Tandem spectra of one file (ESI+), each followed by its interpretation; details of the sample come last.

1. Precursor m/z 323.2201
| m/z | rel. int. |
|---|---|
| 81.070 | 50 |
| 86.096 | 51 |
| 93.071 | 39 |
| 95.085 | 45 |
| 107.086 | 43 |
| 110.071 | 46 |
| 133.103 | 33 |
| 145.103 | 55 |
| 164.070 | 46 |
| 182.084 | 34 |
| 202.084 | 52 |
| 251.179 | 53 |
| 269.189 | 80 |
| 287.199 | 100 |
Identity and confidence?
Losses from the precursor: 2 H2O to 287.199, 3 H2O to 269.189. Small ions: 107.086 C8H11+, 95.085 C7H11+, 93.071 C7H9+, 86.096 C5H12N+, 81.070 C6H9+. Possible markers: 86.096 (leucine or isoleucine immonium). Retention time: 2.8 min.

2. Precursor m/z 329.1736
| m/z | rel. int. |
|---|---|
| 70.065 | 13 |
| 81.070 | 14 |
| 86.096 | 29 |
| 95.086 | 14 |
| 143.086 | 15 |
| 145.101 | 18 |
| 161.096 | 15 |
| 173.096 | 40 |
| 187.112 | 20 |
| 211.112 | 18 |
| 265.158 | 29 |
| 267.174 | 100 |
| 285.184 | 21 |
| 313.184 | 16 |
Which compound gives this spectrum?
Losses from the precursor: CO2 to 285.184, CH2O2 + H2O to 265.158. Small ions: 145.101 C11H13+, 143.086 C11H11+, 95.086 C7H11+, 86.096 C5H12N+, 81.070 C6H9+, 70.065 C4H8N+. Possible markers: 86.096 (leucine or isoleucine immonium). Retention time: 2.8 min.

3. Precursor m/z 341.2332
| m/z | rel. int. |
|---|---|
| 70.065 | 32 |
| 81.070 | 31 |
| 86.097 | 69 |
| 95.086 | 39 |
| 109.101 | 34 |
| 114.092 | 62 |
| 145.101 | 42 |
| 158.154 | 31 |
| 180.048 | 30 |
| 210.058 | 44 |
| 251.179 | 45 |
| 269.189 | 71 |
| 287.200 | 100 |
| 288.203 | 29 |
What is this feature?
Small ions: 109.101 C8H13+, 95.086 C7H11+, 86.097 C5H12N+, 81.070 C6H9+, 70.065 C4H8N+. Possible markers: 86.097 (leucine or isoleucine immonium), 70.065 (proline immonium). Formula candidates: C20H29N4O+ 0.18. Retention time: 2.8 min.

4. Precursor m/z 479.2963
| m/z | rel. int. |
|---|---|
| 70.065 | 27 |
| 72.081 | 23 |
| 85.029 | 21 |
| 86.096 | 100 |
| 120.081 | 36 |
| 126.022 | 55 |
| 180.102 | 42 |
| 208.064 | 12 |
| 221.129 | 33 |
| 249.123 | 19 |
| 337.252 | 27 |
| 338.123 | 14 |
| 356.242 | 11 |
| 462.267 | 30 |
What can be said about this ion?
Small ions: 120.081 C8H10N+, 86.096 C5H12N+, 85.029 C4H5O2+, 72.081 C4H10N+, 70.065 C4H8N+. Possible markers: 120.081 (phenylalanine immonium), 86.096 (leucine or isoleucine immonium), 70.065 (proline immonium). Formula candidates: C26H43N2O4S+ 0.13. Retention time: 2.8 min.

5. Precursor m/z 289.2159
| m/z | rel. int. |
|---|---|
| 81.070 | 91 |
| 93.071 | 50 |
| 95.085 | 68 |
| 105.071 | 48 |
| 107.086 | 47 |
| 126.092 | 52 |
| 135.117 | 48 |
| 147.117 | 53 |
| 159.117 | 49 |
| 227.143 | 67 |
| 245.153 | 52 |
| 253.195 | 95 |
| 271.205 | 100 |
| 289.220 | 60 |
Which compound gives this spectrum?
Losses from the precursor: H2O to 271.205, 2 H2O to 253.195. Small ions: 159.117 C12H15+, 147.117 C11H15+, 135.117 C10H15+, 107.086 C8H11+, 105.071 C8H9+, 95.085 C7H11+, 93.071 C7H9+, 81.070 C6H9+. Retention time: 2.8 min.

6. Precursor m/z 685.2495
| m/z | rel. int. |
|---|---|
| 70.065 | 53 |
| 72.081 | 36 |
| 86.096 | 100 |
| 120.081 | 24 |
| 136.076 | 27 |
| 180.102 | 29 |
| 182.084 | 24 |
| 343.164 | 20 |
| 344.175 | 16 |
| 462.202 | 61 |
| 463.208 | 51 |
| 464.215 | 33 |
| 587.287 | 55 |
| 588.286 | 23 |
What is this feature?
Ion formula probably C33H41N4O10S+. Retention time: 2.9 min.
Peak assignments: m/z 70.065 C4H8N+ | m/z 72.081 C4H10N+ | m/z 86.096 C5H12N+ | m/z 120.081 C8H10N+ | m/z 136.076 C8H10NO+ | m/z 180.102 C10H14NO2+ | m/z 587.287 C33H39N4O6+

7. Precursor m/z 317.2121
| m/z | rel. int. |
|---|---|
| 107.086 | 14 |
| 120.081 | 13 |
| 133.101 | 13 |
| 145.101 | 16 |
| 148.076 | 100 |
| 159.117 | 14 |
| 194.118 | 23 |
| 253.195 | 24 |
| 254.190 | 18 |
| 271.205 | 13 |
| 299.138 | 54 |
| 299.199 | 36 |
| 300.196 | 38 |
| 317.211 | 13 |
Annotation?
Losses from the precursor: CH2O2 + H2O to 253.195. Small ions: 159.117 C12H15+, 145.101 C11H13+, 133.101 C10H13+, 107.086 C8H11+. Retention time: 2.9 min.

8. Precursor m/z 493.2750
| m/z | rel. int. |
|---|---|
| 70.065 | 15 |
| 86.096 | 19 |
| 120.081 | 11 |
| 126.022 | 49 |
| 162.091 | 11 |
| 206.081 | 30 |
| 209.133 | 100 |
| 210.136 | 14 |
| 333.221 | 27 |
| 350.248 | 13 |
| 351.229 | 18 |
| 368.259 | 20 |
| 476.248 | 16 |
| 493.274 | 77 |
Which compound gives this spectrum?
Losses from the precursor: NH3 to 476.248. Small ions: 120.081 C8H10N+, 86.096 C5H12N+, 70.065 C4H8N+. Possible markers: 86.096 (leucine or isoleucine immonium). Formula candidates: C26H41N2O5S+ 0.33. Retention time: 2.9 min.

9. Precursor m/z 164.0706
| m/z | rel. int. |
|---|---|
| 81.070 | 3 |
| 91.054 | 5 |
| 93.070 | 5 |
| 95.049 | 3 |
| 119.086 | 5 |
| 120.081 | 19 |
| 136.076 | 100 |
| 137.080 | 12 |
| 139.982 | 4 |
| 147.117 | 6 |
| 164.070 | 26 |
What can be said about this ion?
Tentatively Tyrosine, NC(Cc1ccc(O)cc1)C(=O)O or a related isomer (C9H11NO3, [M+H-H2O]+). Retention time: 2.9 min.
Peak assignments: m/z 91.054 C7H7+ | m/z 93.070 C7H9+ | m/z 120.081 C8H10N+ | m/z 136.076 C8H10NO+ | m/z 164.070 precursor

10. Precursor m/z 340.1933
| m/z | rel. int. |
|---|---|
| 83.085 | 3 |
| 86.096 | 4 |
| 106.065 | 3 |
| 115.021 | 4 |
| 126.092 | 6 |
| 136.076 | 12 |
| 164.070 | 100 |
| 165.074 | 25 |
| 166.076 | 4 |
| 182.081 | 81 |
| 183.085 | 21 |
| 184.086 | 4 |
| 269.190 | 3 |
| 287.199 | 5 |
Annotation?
Formula candidates: C18H30NO3S+ 0.54. If right, neutral C18H29NO3S, [M+H]+. Under C18H30NO3S+: fragments: 182.081 C9H12NO3+, 164.070 C9H10NO2+, 136.076 C8H10NO+, 126.092 C7H12NO+. Retention time: 2.9 min.

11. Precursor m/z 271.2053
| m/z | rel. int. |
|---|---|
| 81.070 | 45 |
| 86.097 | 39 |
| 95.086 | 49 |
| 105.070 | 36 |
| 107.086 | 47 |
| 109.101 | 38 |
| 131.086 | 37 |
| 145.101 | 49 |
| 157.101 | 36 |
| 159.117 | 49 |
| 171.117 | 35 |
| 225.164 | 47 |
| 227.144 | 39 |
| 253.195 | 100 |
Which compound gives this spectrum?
Losses from the precursor: H2O to 253.195, C2H6O to 225.164. Small ions: 171.117 C13H15+, 159.117 C12H15+, 157.101 C12H13+, 145.101 C11H13+, 131.086 C10H11+, 109.101 C8H13+, 107.086 C8H11+, 105.070 C8H9+, 95.086 C7H11+, 81.070 C6H9+. Retention time: 2.9 min.

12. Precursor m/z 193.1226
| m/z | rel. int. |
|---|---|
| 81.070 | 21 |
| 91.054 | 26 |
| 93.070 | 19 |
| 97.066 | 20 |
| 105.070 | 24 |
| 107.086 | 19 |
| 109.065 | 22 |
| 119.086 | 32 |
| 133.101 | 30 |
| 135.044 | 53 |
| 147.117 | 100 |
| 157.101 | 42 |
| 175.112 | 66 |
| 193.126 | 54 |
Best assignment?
Losses from the precursor: H2O to 175.112, 2 H2O to 157.101, CH2O2 to 147.117, C2H4O2 to 133.101. Small ions: 147.117 C11H15+, 133.101 C10H13+, 119.086 C9H11+, 107.086 C8H11+, 105.070 C8H9+, 97.066 C6H9O+, 93.070 C7H9+, 91.054 C7H7+, 81.070 C6H9+. Possible markers: 91.054 (benzyl or tropylium). Retention time: 2.9 min.

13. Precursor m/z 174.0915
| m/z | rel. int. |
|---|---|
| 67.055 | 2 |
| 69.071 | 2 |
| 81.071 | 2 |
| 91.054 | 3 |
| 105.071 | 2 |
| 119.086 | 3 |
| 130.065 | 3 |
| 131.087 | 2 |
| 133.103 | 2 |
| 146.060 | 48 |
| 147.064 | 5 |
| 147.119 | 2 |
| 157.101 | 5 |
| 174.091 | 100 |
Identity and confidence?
Ion C11H12NO+, likely [M+H]+ of C11H11NO; structure open. Retention time: 2.9 min.
Peak assignments: m/z 91.054 C7H7+ | m/z 119.086 C9H11+ | m/z 130.065 C9H8N+ | m/z 146.060 C9H8NO+ | m/z 174.091 precursor

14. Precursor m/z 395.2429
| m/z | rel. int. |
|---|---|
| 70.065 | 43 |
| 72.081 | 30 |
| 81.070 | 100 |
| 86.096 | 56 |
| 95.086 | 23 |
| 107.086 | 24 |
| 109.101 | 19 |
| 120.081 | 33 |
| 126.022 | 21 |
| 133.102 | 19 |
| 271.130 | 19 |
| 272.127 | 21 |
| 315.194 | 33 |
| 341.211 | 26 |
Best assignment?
Losses from the precursor: 3 H2O to 341.211. Small ions: 133.102 C10H13+, 120.081 C8H10N+, 109.101 C8H13+, 107.086 C8H11+, 95.086 C7H11+, 86.096 C5H12N+, 81.070 C6H9+, 72.081 C4H10N+, 70.065 C4H8N+. Possible markers: 120.081 (phenylalanine immonium), 86.096 (leucine or isoleucine immonium), 70.065 (proline immonium). Retention time: 2.9 min.

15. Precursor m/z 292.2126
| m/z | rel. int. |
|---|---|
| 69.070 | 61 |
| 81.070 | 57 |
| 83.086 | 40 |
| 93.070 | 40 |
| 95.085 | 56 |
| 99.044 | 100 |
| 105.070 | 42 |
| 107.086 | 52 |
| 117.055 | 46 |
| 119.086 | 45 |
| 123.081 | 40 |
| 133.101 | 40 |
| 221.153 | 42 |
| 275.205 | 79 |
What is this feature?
Ion formula probably C14H30NO5+. Another ion of the same compound would help confirm this. Retention time: 2.9 min.
Peak assignments: m/z 69.070 C5H9+ | m/z 81.070 C6H9+ | m/z 83.086 C6H11+ | m/z 93.070 C7H9+ | m/z 95.085 C7H11+ | m/z 99.044 C5H7O2+ | m/z 105.070 C8H9+ | m/z 107.086 C8H11+ | m/z 117.055 C5H9O3+ | m/z 119.086 C9H11+ | m/z 123.081 C8H11O+ | m/z 133.101 C10H13+ | m/z 221.153 C14H21O2+

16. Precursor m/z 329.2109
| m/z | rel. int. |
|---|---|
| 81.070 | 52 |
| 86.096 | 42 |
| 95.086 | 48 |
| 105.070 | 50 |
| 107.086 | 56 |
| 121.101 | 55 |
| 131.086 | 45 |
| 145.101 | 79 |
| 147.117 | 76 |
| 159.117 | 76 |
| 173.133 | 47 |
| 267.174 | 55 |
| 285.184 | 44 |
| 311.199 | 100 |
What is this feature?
Losses from the precursor: H2O to 311.199. Small ions: 173.133 C13H17+, 159.117 C12H15+, 147.117 C11H15+, 145.101 C11H13+, 131.086 C10H11+, 121.101 C9H13+, 107.086 C8H11+, 105.070 C8H9+, 95.086 C7H11+, 86.096 C5H12N+, 81.070 C6H9+. Possible markers: 86.096 (leucine or isoleucine immonium). Retention time: 2.9 min.

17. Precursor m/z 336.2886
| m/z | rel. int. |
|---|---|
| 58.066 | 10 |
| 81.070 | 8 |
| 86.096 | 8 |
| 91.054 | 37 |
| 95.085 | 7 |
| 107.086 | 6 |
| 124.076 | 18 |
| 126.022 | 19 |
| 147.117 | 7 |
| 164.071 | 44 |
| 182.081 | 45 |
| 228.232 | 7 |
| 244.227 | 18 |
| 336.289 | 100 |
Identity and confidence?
Ion formula C21H38NO2+; adduct and structure open. Retention time: 2.9 min.
Peak assignments: m/z 58.066 C3H8N+ | m/z 81.070 C6H9+ | m/z 86.096 C5H12N+ | m/z 91.054 C7H7+ | m/z 95.085 C7H11+ | m/z 107.086 C8H11+ | m/z 124.076 C7H10NO+ | m/z 147.117 C11H15+ | m/z 228.232 C14H30NO+ | m/z 244.227 C14H30NO2+ | m/z 336.289 precursor

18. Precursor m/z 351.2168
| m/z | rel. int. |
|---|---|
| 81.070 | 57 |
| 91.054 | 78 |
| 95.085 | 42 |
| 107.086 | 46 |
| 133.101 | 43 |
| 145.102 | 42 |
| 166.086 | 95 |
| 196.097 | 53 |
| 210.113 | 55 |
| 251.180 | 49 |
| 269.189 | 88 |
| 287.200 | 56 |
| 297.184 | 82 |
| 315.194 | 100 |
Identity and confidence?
Losses from the precursor: 2 H2O to 315.194, 3 H2O to 297.184, CH2O2 + H2O to 287.200. Small ions: 145.102 C11H13+, 133.101 C10H13+, 107.086 C8H11+, 95.085 C7H11+, 91.054 C7H7+, 81.070 C6H9+. Possible markers: 91.054 (benzyl or tropylium). Retention time: 3.0 min.

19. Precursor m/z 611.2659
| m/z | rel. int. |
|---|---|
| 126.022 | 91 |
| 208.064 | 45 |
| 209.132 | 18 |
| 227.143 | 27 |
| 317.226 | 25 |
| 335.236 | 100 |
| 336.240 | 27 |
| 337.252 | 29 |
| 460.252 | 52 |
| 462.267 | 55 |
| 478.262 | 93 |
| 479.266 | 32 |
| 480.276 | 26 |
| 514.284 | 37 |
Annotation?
Ion C26H47N2O10S2+, likely [M+NH4]+ of C26H43NO10S2; structure open. Retention time: 3.0 min.
Peak assignments: m/z 126.022 C2H8NO3S+ | m/z 208.064 C7H14NO4S+ | m/z 227.143 C16H19O+ | m/z 460.252 C22H38NO9+ | m/z 462.267 C22H40NO9+ | m/z 514.284 C26H44NO7S+

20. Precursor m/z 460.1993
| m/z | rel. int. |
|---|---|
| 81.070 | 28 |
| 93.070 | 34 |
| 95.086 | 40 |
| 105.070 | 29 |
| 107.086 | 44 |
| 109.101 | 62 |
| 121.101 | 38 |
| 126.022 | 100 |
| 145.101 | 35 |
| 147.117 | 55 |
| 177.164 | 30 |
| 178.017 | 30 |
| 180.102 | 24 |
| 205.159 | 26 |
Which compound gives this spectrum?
Small ions: 147.117 C11H15+, 145.101 C11H13+, 121.101 C9H13+, 109.101 C8H13+, 107.086 C8H11+, 105.070 C8H9+, 95.086 C7H11+, 93.070 C7H9+, 81.070 C6H9+. Formula candidates: C21H34NO8S+ 0.27. Retention time: 3.0 min.

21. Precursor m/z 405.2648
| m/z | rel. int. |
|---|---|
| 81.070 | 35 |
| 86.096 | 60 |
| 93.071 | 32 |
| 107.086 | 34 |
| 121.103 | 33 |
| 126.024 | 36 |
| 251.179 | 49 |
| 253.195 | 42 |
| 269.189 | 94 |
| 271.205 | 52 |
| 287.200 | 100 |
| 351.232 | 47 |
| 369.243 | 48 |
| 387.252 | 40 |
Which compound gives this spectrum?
Losses from the precursor: 2 H2O to 369.243, 3 H2O to 351.232. Small ions: 107.086 C8H11+, 93.071 C7H9+, 86.096 C5H12N+, 81.070 C6H9+. Possible markers: 86.096 (leucine or isoleucine immonium). Retention time: 3.0 min.

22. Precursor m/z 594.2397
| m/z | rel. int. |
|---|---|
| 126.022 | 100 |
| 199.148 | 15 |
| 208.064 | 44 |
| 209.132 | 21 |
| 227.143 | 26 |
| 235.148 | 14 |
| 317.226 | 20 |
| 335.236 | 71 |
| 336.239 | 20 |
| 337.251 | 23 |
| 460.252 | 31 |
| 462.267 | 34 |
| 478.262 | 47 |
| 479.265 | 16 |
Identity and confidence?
Ion C26H44NO10S2+, likely [M+H]+ of C26H43NO10S2; structure open. Likely class: Steroids and steroid derivatives. Retention time: 3.0 min.
Peak assignments: m/z 126.022 C2H8NO3S+ | m/z 199.148 C15H19+ | m/z 208.064 C7H14NO4S+ | m/z 209.132 C16H17+ | m/z 227.143 C16H19O+ | m/z 235.148 C18H19+ | m/z 317.226 C24H29+ | m/z 335.236 C24H31O+ | m/z 337.251 C24H33O+ | m/z 460.252 C22H38NO9+ | m/z 462.267 C22H40NO9+ | m/z 478.262 C22H40NO10+

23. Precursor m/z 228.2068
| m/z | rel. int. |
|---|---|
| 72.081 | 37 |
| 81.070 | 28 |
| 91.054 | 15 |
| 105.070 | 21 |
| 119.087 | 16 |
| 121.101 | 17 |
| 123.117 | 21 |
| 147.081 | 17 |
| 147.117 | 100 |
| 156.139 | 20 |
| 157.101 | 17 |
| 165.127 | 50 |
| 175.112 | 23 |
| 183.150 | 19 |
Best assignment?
Ion formula probably C12H26N3O+. The call may need more than this one scan. Retention time: 3.0 min.

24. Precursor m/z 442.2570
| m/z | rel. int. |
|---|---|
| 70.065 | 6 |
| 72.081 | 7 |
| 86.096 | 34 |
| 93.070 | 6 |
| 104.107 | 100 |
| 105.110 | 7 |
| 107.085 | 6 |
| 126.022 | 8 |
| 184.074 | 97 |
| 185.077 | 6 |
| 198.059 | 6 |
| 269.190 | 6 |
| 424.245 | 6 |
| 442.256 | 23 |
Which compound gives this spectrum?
A weak lead: LPC 11:0;O, C19H40NO8P, [M+H]+. Retention time: 3.0 min.
Peak assignments: m/z 70.065 C4H8N+ | m/z 72.081 C4H10N+ | m/z 86.096 C5H12N+ | m/z 93.070 C7H9+ | m/z 104.107 C5H14NO+ | m/z 107.085 C8H11+ | m/z 184.074 C5H15NO4P+ | m/z 269.190 C12H30O4P+ | m/z 424.245 C19H39NO7P+ | m/z 442.256 precursor

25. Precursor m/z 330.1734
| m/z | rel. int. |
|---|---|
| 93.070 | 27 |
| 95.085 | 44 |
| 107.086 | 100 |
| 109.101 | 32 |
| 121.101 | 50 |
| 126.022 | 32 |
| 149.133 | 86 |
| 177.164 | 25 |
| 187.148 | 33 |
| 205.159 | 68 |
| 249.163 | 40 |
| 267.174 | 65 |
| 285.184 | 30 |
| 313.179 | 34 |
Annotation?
Ion formula probably C16H28NO4S+. This scan alone may not settle the call. Retention time: 3.0 min.
Peak assignments: m/z 93.070 C7H9+ | m/z 95.085 C7H11+ | m/z 107.086 C8H11+ | m/z 109.101 C8H13+ | m/z 121.101 C9H13+ | m/z 126.022 C2H8NO3S+ | m/z 149.133 C11H17+ | m/z 177.164 C13H21+ | m/z 187.148 C14H19+ | m/z 205.159 C14H21O+

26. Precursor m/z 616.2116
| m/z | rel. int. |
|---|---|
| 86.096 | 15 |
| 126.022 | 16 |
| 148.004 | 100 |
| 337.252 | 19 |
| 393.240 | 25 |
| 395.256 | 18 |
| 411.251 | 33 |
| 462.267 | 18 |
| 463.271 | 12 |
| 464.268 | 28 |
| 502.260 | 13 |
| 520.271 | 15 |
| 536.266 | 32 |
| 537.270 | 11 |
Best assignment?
Small ions: 86.096 C5H12N+. Possible markers: 86.096 (leucine or isoleucine immonium). Retention time: 3.0 min.

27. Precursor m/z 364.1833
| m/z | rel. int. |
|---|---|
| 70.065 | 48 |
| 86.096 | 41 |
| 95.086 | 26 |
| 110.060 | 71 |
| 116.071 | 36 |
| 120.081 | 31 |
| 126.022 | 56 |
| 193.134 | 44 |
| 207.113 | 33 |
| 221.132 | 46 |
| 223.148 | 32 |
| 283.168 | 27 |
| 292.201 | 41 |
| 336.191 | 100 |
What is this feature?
Small ions: 120.081 C8H10N+, 116.071 C5H10NO2+, 95.086 C7H11+, 86.096 C5H12N+, 70.065 C4H8N+. Possible markers: 120.081 (phenylalanine immonium), 86.096 (leucine or isoleucine immonium), 70.065 (proline immonium). Retention time: 3.0 min.

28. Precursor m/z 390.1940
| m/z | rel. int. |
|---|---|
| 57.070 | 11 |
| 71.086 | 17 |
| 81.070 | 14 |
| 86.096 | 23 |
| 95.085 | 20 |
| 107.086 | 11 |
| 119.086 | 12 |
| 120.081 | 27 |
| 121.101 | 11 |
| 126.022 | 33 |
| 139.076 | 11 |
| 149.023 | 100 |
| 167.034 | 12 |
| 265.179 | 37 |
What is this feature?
Small ions: 121.101 C9H13+, 120.081 C8H10N+, 119.086 C9H11+, 107.086 C8H11+, 95.085 C7H11+, 86.096 C5H12N+, 81.070 C6H9+, 71.086 C5H11+, 57.070 C4H9+. Possible markers: 120.081 (phenylalanine immonium), 86.096 (leucine or isoleucine immonium). Formula candidates: C18H32NO6S+ 0.48. Retention time: 3.0 min.

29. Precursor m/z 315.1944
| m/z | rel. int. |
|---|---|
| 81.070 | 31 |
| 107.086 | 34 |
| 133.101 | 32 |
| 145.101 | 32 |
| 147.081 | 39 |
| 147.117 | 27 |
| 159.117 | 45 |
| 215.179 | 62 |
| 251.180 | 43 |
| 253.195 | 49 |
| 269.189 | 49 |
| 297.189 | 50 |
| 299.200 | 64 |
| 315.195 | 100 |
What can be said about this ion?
Ion formula C20H27O3+; adduct and structure open. Retention time: 3.0 min.
Peak assignments: m/z 81.070 C6H9+ | m/z 107.086 C8H11+ | m/z 133.101 C10H13+ | m/z 145.101 C11H13+ | m/z 147.081 C10H11O+ | m/z 147.117 C11H15+ | m/z 159.117 C12H15+ | m/z 215.179 C16H23+ | m/z 251.180 C19H23+ | m/z 253.195 C19H25+ | m/z 269.189 C19H25O+ | m/z 315.195 precursor

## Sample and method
Species: Mus musculus
MS platform: Q-Exactive
Preparation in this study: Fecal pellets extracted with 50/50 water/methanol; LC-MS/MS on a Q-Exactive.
Dose: 4 weeks
Material: feces
Medium: high-fat diet
Time: collection 2
Treatment: room air control
Genotype: LDLR knockout
Latitude and longitude as deposited: 32.84 N, 117.26 W
Cage: 12
Extract: 50/50 water/methanol
Setting: On counter
Data set: Mouse Fecal Metabolites
